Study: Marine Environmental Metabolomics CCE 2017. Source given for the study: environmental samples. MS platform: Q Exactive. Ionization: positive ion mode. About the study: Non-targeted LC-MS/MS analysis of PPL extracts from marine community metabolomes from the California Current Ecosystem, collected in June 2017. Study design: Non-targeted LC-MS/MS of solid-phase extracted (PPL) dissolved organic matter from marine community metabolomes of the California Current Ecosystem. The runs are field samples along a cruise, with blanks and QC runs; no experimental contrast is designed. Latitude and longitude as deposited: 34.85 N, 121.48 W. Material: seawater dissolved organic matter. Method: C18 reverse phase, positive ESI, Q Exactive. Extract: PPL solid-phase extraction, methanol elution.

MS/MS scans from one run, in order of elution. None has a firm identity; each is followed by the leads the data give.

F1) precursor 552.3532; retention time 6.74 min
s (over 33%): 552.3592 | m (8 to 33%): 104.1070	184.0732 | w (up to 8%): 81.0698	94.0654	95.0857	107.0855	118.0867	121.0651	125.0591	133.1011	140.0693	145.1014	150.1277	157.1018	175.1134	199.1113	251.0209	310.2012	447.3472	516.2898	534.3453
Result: Fragments with one fitting formula: 157.1018 C12H13+, 150.1277 C10H16N+, 121.0651 C8H9O+, 118.0867 C5H12NO2+, 107.0855 C8H11+, 104.1070 C5H14NO+, 95.0857 C7H11+, 94.0654 C6H8N+, 81.0698 C6H9+. Often a marker: 104.1070 (choline); isomers are possible.

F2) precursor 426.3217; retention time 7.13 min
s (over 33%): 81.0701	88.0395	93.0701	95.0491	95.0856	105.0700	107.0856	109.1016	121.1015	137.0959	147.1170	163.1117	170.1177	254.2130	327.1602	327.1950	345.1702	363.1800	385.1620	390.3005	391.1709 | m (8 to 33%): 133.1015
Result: Fragments with one fitting formula: 170.1177 C9H16NO2+, 163.1117 C11H15O+, 147.1170 C11H15+, 121.1015 C9H13+, 109.1016 C8H13+, 107.0856 C8H11+, 105.0700 C8H9+, 95.0856 C7H11+, 95.0491 C6H7O+, 93.0701 C7H9+, 88.0395 C3H6NO2+, 81.0701 C6H9+.

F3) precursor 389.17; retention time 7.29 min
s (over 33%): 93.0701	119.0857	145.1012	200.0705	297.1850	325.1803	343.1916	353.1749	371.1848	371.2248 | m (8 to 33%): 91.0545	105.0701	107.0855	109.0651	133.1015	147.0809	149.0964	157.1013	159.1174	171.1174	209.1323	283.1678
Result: Fragments with one fitting formula: 171.1174 C13H15+, 159.1174 C12H15+, 157.1013 C12H13+, 149.0964 C10H13O+, 119.0857 C9H11+, 109.0651 C7H9O+, 107.0855 C8H11+, 105.0701 C8H9+, 93.0701 C7H9+, 91.0545 C7H7+. Often a marker: 91.0545 (benzyl or tropylium); isomers are possible.

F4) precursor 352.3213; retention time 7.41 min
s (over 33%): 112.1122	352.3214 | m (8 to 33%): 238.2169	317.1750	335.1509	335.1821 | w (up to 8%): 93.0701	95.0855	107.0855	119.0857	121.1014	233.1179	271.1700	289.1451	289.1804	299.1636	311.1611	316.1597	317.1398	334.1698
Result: Fragments with one fitting formula: 112.1122 C7H14N+, 95.0855 C7H11+.

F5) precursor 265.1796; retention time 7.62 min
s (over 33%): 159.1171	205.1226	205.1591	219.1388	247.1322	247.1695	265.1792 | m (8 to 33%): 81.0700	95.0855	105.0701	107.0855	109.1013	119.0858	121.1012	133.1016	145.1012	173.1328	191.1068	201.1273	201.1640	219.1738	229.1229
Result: Fragments with one fitting formula: 173.1328 C13H17+, 159.1171 C12H15+, 121.1012 C9H13+, 119.0858 C9H11+, 109.1013 C8H13+, 107.0855 C8H11+, 105.0701 C8H9+, 95.0855 C7H11+, 81.0700 C6H9+.

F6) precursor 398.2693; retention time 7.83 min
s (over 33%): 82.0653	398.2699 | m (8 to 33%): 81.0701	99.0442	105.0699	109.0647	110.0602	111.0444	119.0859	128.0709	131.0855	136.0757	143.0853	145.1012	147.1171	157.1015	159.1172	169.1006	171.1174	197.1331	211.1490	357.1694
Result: Fragments with one fitting formula: 171.1174 C13H15+, 169.1006 C13H13+, 159.1172 C12H15+, 157.1015 C12H13+, 147.1171 C11H15+, 143.0853 C11H11+, 136.0757 C8H10NO+, 131.0855 C10H11+, 128.0709 C6H10NO2+, 119.0859 C9H11+, 111.0444 C6H7O2+, 110.0602 C6H8NO+, 109.0647 C7H9O+, 105.0699 C8H9+, 99.0442 C5H7O2+, 82.0653 C5H8N+, 81.0701 C6H9+. Often a marker: 136.0757 (tyrosine immonium); isomers are possible.

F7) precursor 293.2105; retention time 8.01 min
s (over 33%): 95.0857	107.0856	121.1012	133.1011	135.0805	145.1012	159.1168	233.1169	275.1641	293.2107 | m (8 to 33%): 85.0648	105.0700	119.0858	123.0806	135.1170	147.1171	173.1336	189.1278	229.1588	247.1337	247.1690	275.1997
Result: Fragments with one fitting formula: 159.1168 C12H15+, 147.1171 C11H15+, 135.1170 C10H15+, 135.0805 C9H11O+, 123.0806 C8H11O+, 121.1012 C9H13+, 119.0858 C9H11+, 107.0856 C8H11+, 105.0700 C8H9+, 95.0857 C7H11+, 85.0648 C5H9O+.

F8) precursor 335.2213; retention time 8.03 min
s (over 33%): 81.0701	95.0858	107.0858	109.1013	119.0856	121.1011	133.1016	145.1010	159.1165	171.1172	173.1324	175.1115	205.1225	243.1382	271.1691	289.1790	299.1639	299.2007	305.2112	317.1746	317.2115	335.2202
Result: Fragments with one fitting formula: 173.1324 C13H17+, 171.1172 C13H15+, 159.1165 C12H15+, 121.1011 C9H13+, 119.0856 C9H11+, 109.1013 C8H13+, 107.0858 C8H11+, 95.0858 C7H11+, 81.0701 C6H9+.

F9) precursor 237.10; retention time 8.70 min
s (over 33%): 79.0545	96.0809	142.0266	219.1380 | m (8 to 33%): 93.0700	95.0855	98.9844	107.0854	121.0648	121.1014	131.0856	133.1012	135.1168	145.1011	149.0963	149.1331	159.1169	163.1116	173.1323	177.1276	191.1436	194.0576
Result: Fragments with one fitting formula: 131.0856 C10H11+, 121.1014 C9H13+, 121.0648 C8H9O+, 107.0854 C8H11+, 96.0809 C6H10N+, 95.0855 C7H11+, 93.0700 C7H9+, 79.0545 C6H7+.

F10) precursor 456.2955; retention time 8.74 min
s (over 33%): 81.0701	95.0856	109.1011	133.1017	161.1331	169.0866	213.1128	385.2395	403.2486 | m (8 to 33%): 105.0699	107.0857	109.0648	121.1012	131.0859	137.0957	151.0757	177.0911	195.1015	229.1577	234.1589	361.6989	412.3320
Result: Fragments with one fitting formula: 169.0866 C9H13O3+, 161.1331 C12H17+, 131.0859 C10H11+, 121.1012 C9H13+, 109.1011 C8H13+, 109.0648 C7H9O+, 107.0857 C8H11+, 105.0699 C8H9+, 95.0856 C7H11+, 81.0701 C6H9+.

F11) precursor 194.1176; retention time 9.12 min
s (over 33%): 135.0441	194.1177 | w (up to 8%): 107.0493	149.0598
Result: Fragments with one fitting formula: 107.0493 C7H7O+.

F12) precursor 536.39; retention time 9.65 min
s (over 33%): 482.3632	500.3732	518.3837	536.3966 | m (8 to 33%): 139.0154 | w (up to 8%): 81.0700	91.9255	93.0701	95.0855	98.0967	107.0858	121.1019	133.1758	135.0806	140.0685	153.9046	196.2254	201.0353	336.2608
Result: Fragments with one fitting formula: 95.0855 C7H11+, 81.0700 C6H9+.

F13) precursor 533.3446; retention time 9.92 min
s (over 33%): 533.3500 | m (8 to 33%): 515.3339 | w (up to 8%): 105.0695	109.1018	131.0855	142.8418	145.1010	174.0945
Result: Fragments with one fitting formula: 131.0855 C10H11+, 109.1018 C8H13+, 105.0695 C8H9+.

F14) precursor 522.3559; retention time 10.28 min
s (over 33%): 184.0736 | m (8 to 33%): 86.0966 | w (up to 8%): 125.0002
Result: Fragments with one fitting formula: 86.0966 C5H12N+.

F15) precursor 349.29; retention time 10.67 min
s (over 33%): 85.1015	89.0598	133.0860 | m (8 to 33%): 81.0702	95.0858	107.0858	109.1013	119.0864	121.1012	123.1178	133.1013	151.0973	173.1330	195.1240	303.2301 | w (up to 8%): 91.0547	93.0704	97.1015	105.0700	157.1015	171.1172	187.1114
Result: Fragments with one fitting formula: 173.1330 C13H17+, 171.1172 C13H15+, 157.1015 C12H13+, 121.1012 C9H13+, 109.1013 C8H13+, 107.0858 C8H11+, 105.0700 C8H9+, 97.1015 C7H13+, 95.0858 C7H11+, 93.0704 C7H9+, 91.0547 C7H7+, 89.0598 C4H9O2+, 85.1015 C6H13+, 81.0702 C6H9+. Often a marker: 89.0598 (polyethylene glycol unit); isomers are possible.

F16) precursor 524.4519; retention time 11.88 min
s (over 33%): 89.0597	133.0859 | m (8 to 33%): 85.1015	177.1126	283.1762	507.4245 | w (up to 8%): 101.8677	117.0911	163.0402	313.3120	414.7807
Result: Fragments with one fitting formula: 89.0597 C4H9O2+, 85.1015 C6H13+. Often a marker: 89.0597 (polyethylene glycol unit); isomers are possible.
